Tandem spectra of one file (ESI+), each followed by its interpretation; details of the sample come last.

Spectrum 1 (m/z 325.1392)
74.0971 / 16% "C4H12N+", 97.0653 / 14% "C6H9O+", 98.0607 / 15% "C5H8NO+", 110.0602 / 18% "C6H8NO+", 114.0916 / 58% "C6H12NO+", 115.0952 / 27%, 119.0857 / 16% "C9H11+", 131.0858 / 16% "C10H11+", 135.0809 / 13% "C9H11O+", 145.1013 / 17% "C11H13+", 147.0808 / 16% "C10H11O+", 152.1073 / 74% "C9H14NO+", 153.1107 / 71%, 159.0806 / 18% "C11H11O+", 161.0963 / 20% "C11H13O+", 163.0756 / 13% "C10H11O2+", 173.0966 / 24% "C12H13O+", 176.1073 / 20% "C11H14NO+", 177.0913 / 13% "C11H13O2+", 177.1105 / 29%, 187.0760 / 13% "C12H11O2+", 187.1119 / 13% "C13H15O+", 191.0822 / 30% "C10H11N2O2+", 194.1181 / 52% "C11H16NO2+", 195.1211 / 100%, 201.0916 / 24% "C13H13O2+", 205.0850 / 13%, 215.1072 / 15% "C14H15O2+", 219.0649 / 17%, 219.1022 / 18% "C13H15O3+", 243.1013 / 13%, 261.1142 / 19%, 279.1329 / 17%, 293.1133 / 16% "C14H17N2O5+ (CH4O lost)", 307.1261 / 30%, 325.1391 / 34% "precursor"
Annotation: Tentative composition C15H21N2O6+. Another ion of the same compound would help confirm this. Estimated probability 0.77. Eluted at 3.1 min.

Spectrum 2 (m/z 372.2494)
69.0705 / 4% "C5H9+", 96.0813 / 6% "C6H10N+", 114.0916 / 100% "C6H12NO+", 131.1181 / 6% "C6H15N2O+", 146.1177 / 5% "C7H16NO2+", 227.1754 / 51% "C12H23N2O2+", 228.1595 / 15% "C12H22NO3+", 242.1750 / 11% "C13H24NO3+", 259.2017 / 7% "C13H27N2O3+", 354.2367 / 5%, 355.2602 / 3%
Annotation: Tentative composition C18H34N3O5+. Estimated probability 0.76. Eluted at 3.1 min.

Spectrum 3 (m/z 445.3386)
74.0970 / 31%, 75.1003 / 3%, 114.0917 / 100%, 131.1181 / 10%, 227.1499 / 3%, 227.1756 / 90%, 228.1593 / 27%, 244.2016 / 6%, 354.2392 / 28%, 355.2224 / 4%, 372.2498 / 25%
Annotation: By mass alone: 131.1181 C6H15N2O+, 114.0917 C6H12NO+, 74.0970 C4H12N+. Eluted at 3.1 min.

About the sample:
Source given for the study: environmental samples
Instrument: Q Exactive HF
Preparation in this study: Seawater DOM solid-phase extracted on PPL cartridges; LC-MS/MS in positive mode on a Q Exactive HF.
Sample metadata: setting: ocean cast 43; material: seawater dissolved organic matter; extract: PPL solid-phase extraction; method: LC-MS/MS positive mode, Q Exactive HF
Title: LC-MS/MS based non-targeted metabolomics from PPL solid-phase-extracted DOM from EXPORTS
